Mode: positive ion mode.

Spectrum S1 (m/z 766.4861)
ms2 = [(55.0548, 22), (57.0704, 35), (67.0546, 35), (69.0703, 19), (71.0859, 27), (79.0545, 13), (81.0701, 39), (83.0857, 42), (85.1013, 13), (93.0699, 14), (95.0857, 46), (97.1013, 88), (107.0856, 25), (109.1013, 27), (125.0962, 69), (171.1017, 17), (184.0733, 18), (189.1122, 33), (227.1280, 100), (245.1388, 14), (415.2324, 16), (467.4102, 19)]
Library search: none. No formula scored well. Fragments with one fitting formula: 171.1017 C9H15O3+, 125.0962 C8H13O+, 109.1013 C8H13+, 107.0856 C8H11+, 97.1013 C7H13+, 95.0857 C7H11+, 93.0699 C7H9+, 85.1013 C6H13+, 83.0857 C6H11+, 81.0701 C6H9+, 79.0545 C6H7+, 71.0859 C5H11+, 69.0703 C5H9+, 67.0546 C5H7+, 57.0704 C4H9+, 55.0548 C4H7+. Retention 6.5 min.

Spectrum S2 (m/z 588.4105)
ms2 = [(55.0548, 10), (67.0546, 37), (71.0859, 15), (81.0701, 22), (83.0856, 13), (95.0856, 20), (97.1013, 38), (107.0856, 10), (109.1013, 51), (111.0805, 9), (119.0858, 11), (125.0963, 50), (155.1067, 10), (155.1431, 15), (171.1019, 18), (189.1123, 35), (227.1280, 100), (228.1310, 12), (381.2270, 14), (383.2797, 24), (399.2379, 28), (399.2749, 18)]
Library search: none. Candidate ion formulas, none certain: C31H58NO9+ 0.59. Under C31H58NO9+: peaks explained: 399.2749 C22H39O6+, 399.2379 C21H35O7+, 383.2797 C22H39O5+, 227.1280 C12H19O4+, 189.1123 C9H17O4+, 171.1019 C9H15O3+, 155.1431 C10H19O+, 155.1067 C9H15O2+, 125.0963 C8H13O+, 119.0858 C9H11+, 111.0805 C7H11O+, 109.1013 C8H13+, 107.0856 C8H11+, 97.1013 C7H13+, 95.0856 C7H11+, 83.0856 C6H11+, 81.0701 C6H9+, 71.0859 C5H11+, 67.0546 C5H7+, 55.0548 C4H7+. Retention 6.4 min.

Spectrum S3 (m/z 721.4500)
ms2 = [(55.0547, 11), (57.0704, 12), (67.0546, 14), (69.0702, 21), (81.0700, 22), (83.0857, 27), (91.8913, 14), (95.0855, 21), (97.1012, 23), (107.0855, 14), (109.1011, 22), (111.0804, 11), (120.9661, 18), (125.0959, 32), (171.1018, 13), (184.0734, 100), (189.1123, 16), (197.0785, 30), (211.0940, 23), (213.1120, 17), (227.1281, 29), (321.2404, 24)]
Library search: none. Candidate ion formulas, none certain: C38H66NaO11+ 0.11. Fragments with one fitting formula: 171.1018 C9H15O3+, 125.0959 C8H13O+, 111.0804 C7H11O+, 109.1011 C8H13+, 107.0855 C8H11+, 97.1012 C7H13+, 95.0855 C7H11+, 83.0857 C6H11+, 81.0700 C6H9+, 69.0702 C5H9+, 67.0546 C5H7+, 57.0704 C4H9+, 55.0547 C4H7+. Retention 6.5 min.

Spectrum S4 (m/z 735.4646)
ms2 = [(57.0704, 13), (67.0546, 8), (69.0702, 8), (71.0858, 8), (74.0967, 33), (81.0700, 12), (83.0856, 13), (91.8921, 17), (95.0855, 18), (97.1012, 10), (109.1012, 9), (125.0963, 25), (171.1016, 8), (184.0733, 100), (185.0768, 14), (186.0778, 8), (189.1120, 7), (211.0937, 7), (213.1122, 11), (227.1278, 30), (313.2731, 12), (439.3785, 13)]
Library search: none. No formula scored well. Fragments with one fitting formula: 171.1016 C9H15O3+, 125.0963 C8H13O+, 109.1012 C8H13+, 97.1012 C7H13+, 95.0855 C7H11+, 83.0856 C6H11+, 81.0700 C6H9+, 74.0967 C4H12N+, 71.0858 C5H11+, 69.0702 C5H9+, 67.0546 C5H7+, 57.0704 C4H9+. Retention 6.7 min.

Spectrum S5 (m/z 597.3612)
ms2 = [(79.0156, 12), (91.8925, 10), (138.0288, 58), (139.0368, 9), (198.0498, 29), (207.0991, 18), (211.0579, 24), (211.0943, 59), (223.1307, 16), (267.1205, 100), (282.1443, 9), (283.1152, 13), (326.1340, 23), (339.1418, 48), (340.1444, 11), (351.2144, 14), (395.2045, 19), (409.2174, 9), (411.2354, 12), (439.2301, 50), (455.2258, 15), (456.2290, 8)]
C30H54NaO10+; most likely C30H54O10 as [M+Na]+. No structure assigned. Another ion of the same compound would help confirm this. Retention 6.5 min.
Peaks: 79.0156 = C3H4NaO+ | 139.0368 = C5H8NaO3+ | 207.0991 = C10H16NaO3+ | 211.0579 = C8H12NaO5+ | 211.0943 = C9H16NaO4+ | 223.1307 = C11H20NaO3+ | 267.1205 = C12H20NaO5+ | 283.1152 = C12H20NaO6+ | 339.1418 = C15H24NaO7+ | 351.2144 = C18H32NaO5+ | 395.2045 = C19H32NaO7+ | 411.2354 = C20H36NaO7+ | 439.2301 = C21H36NaO8+ | 455.2258 = C21H36NaO9+

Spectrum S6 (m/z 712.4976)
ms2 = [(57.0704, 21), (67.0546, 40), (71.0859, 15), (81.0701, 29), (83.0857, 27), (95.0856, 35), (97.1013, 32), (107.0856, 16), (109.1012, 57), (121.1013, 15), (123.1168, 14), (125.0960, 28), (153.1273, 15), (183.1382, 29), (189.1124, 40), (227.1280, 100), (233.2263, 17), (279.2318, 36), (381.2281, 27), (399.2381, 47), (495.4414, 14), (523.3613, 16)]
Tentative composition C39H70NO10+. Retention 6.7 min.
Peaks: 57.0704 = C4H9+ | 67.0546 = C5H7+ | 71.0859 = C5H11+ | 81.0701 = C6H9+ | 83.0857 = C6H11+ | 95.0856 = C7H11+ | 97.1013 = C7H13+ | 107.0856 = C8H11+ | 109.1012 = C8H13+ | 121.1013 = C9H13+ | 123.1168 = C9H15+ | 125.0960 = C8H13O+ | 153.1273 = C10H17O+ | 183.1382 = C11H19O2+ | 189.1124 = C9H17O4+ | 227.1280 = C12H19O4+ | 233.2263 = C17H29+ | 279.2318 = C18H31O2+ | 381.2281 = C21H33O6+ | 399.2381 = C21H35O7+ | 495.4414 = C31H59O4+

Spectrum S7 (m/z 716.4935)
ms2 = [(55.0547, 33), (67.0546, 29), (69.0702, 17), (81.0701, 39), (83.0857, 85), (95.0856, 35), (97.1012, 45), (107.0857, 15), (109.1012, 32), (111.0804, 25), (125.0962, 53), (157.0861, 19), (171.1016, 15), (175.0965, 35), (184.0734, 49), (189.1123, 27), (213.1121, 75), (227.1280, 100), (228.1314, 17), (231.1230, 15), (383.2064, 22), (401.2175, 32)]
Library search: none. Candidate ion formulas, none certain: C38H70NO11+ 0.12. Fragments with one fitting formula: 171.1016 C9H15O3+, 157.0861 C8H13O3+, 125.0962 C8H13O+, 111.0804 C7H11O+, 109.1012 C8H13+, 107.0857 C8H11+, 97.1012 C7H13+, 95.0856 C7H11+, 83.0857 C6H11+, 81.0701 C6H9+, 69.0702 C5H9+, 67.0546 C5H7+, 55.0547 C4H7+. Retention 6.6 min.

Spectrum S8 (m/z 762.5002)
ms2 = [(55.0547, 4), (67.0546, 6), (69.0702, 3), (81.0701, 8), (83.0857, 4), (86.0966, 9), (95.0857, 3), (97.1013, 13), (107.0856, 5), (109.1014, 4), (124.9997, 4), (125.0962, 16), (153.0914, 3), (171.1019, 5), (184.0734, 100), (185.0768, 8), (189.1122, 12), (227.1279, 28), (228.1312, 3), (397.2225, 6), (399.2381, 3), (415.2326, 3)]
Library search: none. No formula scored well. Fragments with one fitting formula: 171.1019 C9H15O3+, 125.0962 C8H13O+, 97.1013 C7H13+, 86.0966 C5H12N+, 81.0701 C6H9+, 67.0546 C5H7+. Retention 6.7 min.

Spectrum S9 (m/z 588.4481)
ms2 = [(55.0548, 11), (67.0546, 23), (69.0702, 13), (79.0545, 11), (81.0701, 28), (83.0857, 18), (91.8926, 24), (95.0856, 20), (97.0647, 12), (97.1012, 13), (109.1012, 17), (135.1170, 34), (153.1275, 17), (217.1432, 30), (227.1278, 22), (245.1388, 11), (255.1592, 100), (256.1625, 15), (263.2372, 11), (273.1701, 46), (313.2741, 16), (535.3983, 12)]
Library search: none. Candidate ion formulas, none certain: C32H62NO8+ 0.52. Under C32H62NO8+: fragment formulas: 535.3983 C32H55O6+, 313.2741 C19H37O3+, 273.1701 C14H25O5+, 263.2372 C18H31O+, 255.1592 C14H23O4+, 245.1388 C12H21O5+, 227.1278 C12H19O4+, 217.1432 C11H21O4+, 153.1275 C10H17O+, 135.1170 C10H15+, 109.1012 C8H13+, 97.1012 C7H13+, 97.0647 C6H9O+, 95.0856 C7H11+, 83.0857 C6H11+, 81.0701 C6H9+, 79.0545 C6H7+, 69.0702 C5H9+, 67.0546 C5H7+, 55.0548 C4H7+. Retention 6.5 min.

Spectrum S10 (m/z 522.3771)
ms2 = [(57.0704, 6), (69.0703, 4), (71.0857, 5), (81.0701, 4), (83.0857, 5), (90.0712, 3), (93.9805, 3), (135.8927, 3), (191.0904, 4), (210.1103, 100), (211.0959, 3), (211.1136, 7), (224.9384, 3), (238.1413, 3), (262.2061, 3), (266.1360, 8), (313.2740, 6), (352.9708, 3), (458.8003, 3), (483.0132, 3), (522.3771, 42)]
C28H53NNaO6+; most likely C28H53NO6 as [M+Na]+. No structure assigned. Retention 6.5 min.
Peaks: 57.0704 = C4H9+ | 69.0703 = C5H9+ | 71.0857 = C5H11+ | 81.0701 = C6H9+ | 83.0857 = C6H11+ | 210.1103 = C9H17NNaO3+ | 266.1360 = C12H21NNaO4+ | 313.2740 = C19H37O3+ | 522.3771 = precursor

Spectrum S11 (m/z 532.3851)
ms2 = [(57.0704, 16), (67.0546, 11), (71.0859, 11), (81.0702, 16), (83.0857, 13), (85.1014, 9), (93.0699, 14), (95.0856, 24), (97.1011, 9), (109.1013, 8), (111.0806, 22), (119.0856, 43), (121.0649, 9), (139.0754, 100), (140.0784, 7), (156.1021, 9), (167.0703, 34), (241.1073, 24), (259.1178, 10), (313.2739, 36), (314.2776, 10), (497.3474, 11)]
Tentative composition C28H54NO8+. Retention 6.5 min.
Peaks: 57.0704 = C4H9+ | 67.0546 = C5H7+ | 71.0859 = C5H11+ | 81.0702 = C6H9+ | 83.0857 = C6H11+ | 85.1014 = C6H13+ | 93.0699 = C7H9+ | 95.0856 = C7H11+ | 97.1011 = C7H13+ | 109.1013 = C8H13+ | 111.0806 = C7H11O+ | 119.0856 = C9H11+ | 121.0649 = C8H9O+ | 139.0754 = C8H11O2+ | 156.1021 = C8H14NO2+ | 167.0703 = C9H11O3+ | 241.1073 = C12H17O5+ | 259.1178 = C12H19O6+ | 313.2739 = C19H37O3+ | 497.3474 = C28H49O7+

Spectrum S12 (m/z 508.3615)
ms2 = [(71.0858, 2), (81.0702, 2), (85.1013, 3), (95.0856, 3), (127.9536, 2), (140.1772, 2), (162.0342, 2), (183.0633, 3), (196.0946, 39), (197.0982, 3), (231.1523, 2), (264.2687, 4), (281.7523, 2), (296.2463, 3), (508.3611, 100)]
Tentative composition C27H51NNaO6+. This scan alone may not settle the call. Retention 6.5 min.
Peaks: 71.0858 = C5H11+ | 81.0702 = C6H9+ | 85.1013 = C6H13+ | 95.0856 = C7H11+ | 183.0633 = C7H12NaO4+ | 196.0946 = C8H15NNaO3+ | 264.2687 = C18H34N+ | 508.3611 = precursor

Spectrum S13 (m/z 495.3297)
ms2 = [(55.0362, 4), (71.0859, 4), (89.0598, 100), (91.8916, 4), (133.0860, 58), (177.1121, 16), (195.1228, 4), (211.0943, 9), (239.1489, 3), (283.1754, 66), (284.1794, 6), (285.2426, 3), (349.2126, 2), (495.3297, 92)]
Tentative composition C26H48NaO7+. Retention 6.4 min.
Peaks: 211.0943 = C9H16NaO4+ | 283.1754 = C12H27O7+ | 495.3297 = precursor

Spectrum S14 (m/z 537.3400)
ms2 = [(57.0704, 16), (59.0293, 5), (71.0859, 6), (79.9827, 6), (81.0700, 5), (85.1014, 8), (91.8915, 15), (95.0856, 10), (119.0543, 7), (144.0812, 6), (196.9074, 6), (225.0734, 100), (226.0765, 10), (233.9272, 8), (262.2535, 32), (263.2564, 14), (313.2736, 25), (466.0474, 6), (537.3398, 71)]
Tentative composition C28H50NaO8+. Retention 6.5 min.
Peaks: 57.0704 = C4H9+ | 71.0859 = C5H11+ | 81.0700 = C6H9+ | 85.1014 = C6H13+ | 95.0856 = C7H11+ | 225.0734 = C9H14NaO5+ | 313.2736 = C19H37O3+ | 537.3398 = precursor

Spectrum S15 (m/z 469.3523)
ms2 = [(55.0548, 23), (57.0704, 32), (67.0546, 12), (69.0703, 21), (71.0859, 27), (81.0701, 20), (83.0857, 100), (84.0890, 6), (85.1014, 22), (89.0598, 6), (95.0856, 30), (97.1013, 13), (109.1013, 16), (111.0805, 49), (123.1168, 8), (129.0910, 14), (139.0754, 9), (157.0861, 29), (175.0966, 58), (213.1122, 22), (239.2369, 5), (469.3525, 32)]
Tentative composition C27H49O6+. Retention 6.7 min.
Peaks: 55.0548 = C4H7+ | 57.0704 = C4H9+ | 67.0546 = C5H7+ | 69.0703 = C5H9+ | 71.0859 = C5H11+ | 81.0701 = C6H9+ | 83.0857 = C6H11+ | 85.1014 = C6H13+ | 95.0856 = C7H11+ | 97.1013 = C7H13+ | 109.1013 = C8H13+ | 111.0805 = C7H11O+ | 123.1168 = C9H15+ | 129.0910 = C7H13O2+ | 139.0754 = C8H11O2+ | 157.0861 = C8H13O3+ | 175.0966 = C8H15O4+ | 213.1122 = C11H17O4+ | 239.2369 = C16H31O+ | 469.3525 = precursor

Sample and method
Source: Homo sapiens
Mass spectrometer: Q Exactive
Material: human milk
Tags: Human milk, Breastmilk
